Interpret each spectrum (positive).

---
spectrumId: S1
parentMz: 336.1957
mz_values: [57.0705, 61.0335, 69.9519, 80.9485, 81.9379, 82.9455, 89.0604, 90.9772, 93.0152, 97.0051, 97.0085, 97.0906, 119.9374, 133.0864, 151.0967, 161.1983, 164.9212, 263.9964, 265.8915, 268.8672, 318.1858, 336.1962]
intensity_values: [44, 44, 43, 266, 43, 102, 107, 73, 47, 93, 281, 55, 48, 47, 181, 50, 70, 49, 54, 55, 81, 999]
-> Small ions: 133.0864 C6H13O3+, 89.0604 C4H9O2+, 57.0705 C4H9+. Often a marker: 133.0864 (polyethylene glycol unit), 89.0604 (polyethylene glycol unit); isomers are possible. The spectrum may be mixed. RT = 2.0 min CE 27.5.

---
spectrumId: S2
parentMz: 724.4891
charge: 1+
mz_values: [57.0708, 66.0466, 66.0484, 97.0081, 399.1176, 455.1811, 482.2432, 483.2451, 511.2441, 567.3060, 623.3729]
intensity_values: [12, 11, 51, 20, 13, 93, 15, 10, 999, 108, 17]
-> Tentative formulas, best first: C38H72NNaO8P+ (score 0.28, explains 84%). RT = 12.0 min CE 27.5.

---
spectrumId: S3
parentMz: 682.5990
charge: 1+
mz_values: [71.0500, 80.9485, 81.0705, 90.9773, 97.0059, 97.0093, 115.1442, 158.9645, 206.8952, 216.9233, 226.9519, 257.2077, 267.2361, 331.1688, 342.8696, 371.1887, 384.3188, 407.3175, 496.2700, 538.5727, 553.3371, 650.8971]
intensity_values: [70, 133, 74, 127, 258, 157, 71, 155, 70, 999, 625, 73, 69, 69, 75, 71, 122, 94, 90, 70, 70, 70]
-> Reads as inorganic or metal-containing ion. Confidence 0.80. RT = 14.4 min CE 27.5.

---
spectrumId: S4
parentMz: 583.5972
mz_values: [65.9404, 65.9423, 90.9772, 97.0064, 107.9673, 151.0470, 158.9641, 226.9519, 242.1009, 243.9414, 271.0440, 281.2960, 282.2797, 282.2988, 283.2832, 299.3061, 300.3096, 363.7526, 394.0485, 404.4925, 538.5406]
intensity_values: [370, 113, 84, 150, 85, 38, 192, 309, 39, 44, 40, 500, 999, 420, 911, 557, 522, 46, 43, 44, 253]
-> Tentative composition C36H76N3O2+. What was isolated is the M+1 isotope of that ion. RT = 12.0 min CE 27.5.

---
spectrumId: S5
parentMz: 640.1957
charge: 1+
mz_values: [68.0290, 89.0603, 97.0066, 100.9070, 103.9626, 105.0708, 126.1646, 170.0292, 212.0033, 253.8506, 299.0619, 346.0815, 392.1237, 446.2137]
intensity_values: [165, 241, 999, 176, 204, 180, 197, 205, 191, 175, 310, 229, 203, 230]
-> Small ions: 105.0708 C8H9+, 89.0603 C4H9O2+. Often a marker: 89.0603 (polyethylene glycol unit); isomers are possible. RT = 7.0 min CE 27.5.

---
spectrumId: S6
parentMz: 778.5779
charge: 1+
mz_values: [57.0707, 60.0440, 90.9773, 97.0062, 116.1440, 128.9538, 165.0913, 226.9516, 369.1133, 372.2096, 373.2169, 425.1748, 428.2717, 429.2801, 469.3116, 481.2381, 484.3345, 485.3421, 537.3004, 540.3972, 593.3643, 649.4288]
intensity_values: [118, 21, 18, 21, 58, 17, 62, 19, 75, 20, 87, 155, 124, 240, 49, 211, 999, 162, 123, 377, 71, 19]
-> Small ions: 116.1440 C7H18N+, 57.0707 C4H9+. RT = 14.5 min CE 27.5.

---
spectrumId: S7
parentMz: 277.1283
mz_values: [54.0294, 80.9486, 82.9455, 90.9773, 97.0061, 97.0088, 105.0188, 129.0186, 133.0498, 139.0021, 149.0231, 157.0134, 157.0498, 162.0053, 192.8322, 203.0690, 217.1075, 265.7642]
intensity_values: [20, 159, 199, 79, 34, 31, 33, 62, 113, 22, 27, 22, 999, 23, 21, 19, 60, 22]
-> Tentatively Triethyl citrate, CCOC(=O)CC(O)(CC(=O)OCC)C(=O)OCC (C12H20O7, [M+H]+). This spectrum alone may not be enough to confirm it. Confidence 0.61. RT = 5.6 min CE 27.5.
Possible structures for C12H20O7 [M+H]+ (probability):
Triethyl citrate, CCOC(=O)CC(O)(CC(=O)OCC)C(=O)OCC: 0.61
something else: 0.39
Peaks:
129.0186 = C5H5O4+
133.0498 = C5H9O4+
157.0498 = C7H9O4+
217.1075 = C10H17O5+

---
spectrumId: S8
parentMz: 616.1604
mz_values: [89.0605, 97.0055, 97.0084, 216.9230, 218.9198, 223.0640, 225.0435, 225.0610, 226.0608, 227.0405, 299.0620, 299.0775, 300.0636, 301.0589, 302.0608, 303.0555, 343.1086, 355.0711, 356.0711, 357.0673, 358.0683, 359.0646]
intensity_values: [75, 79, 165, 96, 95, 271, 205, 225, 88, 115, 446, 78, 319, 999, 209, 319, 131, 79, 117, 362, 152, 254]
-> Small ions: 89.0605 C4H9O2+. RT = 7.0 min CE 27.5.

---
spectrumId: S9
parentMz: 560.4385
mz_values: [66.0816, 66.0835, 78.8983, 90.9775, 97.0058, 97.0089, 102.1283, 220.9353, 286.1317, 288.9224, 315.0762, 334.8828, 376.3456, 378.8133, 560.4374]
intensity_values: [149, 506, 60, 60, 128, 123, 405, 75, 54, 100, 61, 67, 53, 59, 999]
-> Tentative composition C33H60NaO5+. What was isolated is the M+1 isotope of that ion. RT = 9.3 min CE 27.5.

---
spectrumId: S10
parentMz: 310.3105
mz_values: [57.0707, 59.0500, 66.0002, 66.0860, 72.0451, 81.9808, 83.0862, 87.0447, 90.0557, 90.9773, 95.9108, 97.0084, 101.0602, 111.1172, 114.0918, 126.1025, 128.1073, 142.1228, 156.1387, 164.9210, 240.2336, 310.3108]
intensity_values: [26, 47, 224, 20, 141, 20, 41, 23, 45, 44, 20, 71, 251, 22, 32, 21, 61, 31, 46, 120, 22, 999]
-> Small ions: 156.1387 C9H18NO+, 128.1073 C7H14NO+, 114.0918 C6H12NO+, 111.1172 C8H15+, 101.0602 C5H9O2+, 90.0557 C3H8NO2+, 87.0447 C4H7O2+, 83.0862 C6H11+, 72.0451 C3H6NO+, 59.0500 C3H7O+, 57.0707 C4H9+. RT = 5.4 min CE 27.5.

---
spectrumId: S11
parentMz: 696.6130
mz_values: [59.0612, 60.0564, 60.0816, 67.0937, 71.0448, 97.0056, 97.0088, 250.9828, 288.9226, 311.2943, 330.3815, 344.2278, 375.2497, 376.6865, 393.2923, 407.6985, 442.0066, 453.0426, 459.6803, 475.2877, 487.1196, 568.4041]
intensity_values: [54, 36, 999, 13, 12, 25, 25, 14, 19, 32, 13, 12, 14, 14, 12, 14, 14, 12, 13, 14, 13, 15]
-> Small ions: 60.0816 C3H10N+, 59.0612 C2H7N2+. RT = 13.9 min CE 27.5.

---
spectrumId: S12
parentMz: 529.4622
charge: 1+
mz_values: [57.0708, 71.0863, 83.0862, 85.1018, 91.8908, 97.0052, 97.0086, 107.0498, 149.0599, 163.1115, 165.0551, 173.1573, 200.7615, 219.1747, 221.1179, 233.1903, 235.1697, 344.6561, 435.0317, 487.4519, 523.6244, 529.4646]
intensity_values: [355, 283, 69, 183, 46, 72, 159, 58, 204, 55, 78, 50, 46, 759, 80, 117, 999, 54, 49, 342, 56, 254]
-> Tentative composition C35H61O3+. Confidence 0.69. RT = 12.7 min CE 27.5.
Possible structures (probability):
CCCCCCCCCCCCCCCCCCOC(=O)CC(O)c1cc(C(C)(C)C)c(O)c(C(C)(C)C)c1 as [M+H-H2O]+: 0.30
CCCCCCCCCCCCCCCCCCOC(=O)C=Cc1cc(C(C)(C)C)c(O)c(C(C)(C)C)c1 as [M+H]+: 0.12
something else: 0.58
Peaks:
57.0708 = C4H9+
71.0863 = C5H11+
83.0862 = C6H11+
85.1018 = C6H13+
107.0498 = C7H7O+
149.0599 = C9H9O2+
163.1115 = C11H15O+
165.0551 = C9H9O3+
219.1747 = C15H23O+
221.1179 = C13H17O3+
233.1903 = C16H25O+
235.1697 = C15H23O2+
487.4519 = C33H59O2+
529.4646 = C35H61O3+ precursor

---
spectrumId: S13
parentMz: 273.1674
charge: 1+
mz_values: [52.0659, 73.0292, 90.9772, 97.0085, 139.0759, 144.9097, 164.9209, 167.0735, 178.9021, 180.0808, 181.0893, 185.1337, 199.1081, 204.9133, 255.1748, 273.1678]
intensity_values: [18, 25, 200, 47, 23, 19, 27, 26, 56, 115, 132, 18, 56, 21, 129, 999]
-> The ion is C12H26NaO5+. Another ion of the same compound would help confirm this. The spectrum may be mixed. RT = 5.2 min CE 27.5.

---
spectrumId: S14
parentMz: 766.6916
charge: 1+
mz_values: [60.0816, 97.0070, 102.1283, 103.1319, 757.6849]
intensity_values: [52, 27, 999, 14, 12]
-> Small ions: 102.1283 C6H16N+, 60.0816 C3H10N+. RT = 15.2 min CE 27.5.

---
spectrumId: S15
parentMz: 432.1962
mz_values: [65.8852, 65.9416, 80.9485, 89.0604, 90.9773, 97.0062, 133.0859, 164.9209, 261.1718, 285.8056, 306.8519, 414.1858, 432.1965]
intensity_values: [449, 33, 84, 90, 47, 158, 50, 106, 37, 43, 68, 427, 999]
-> Precursor loses H2O to 414.1858. Small ions: 89.0604 C4H9O2+. Often a marker: 89.0604 (polyethylene glycol unit); isomers are possible. RT = 2.2 min CE 27.5.

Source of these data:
Source: Homo sapiens
Acquired on: Thermo Q Exactive Orbitrap
Preparation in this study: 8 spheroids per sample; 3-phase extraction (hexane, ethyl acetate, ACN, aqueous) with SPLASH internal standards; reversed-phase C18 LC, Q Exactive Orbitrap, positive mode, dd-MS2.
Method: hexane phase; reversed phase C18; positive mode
Strain: TERT-hWA
Treatment: adipogenic differentiation cocktail
Material: Adipocyte spheroids
Extract: hexane phase
Time: day 19
Project: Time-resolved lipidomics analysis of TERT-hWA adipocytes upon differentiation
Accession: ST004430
